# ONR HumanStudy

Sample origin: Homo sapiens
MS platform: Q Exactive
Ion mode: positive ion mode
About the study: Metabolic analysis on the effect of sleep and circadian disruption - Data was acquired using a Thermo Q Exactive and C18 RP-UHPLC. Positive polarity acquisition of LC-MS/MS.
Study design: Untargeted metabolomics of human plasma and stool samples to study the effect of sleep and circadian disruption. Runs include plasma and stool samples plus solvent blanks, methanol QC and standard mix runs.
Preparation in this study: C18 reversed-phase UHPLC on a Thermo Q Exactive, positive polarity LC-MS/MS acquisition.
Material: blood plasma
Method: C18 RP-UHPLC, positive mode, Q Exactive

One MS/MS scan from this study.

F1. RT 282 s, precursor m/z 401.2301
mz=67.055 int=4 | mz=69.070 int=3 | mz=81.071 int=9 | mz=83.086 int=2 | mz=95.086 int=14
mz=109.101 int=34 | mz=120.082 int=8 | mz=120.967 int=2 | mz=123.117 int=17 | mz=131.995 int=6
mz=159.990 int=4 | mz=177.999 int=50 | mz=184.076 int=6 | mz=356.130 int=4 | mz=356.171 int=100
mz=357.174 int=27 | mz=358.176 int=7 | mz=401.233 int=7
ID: Best ion formula, uncertain: C22H34NaO5+. This ion alone may not settle the call. Much of the strong signal is not assigned to this ion.
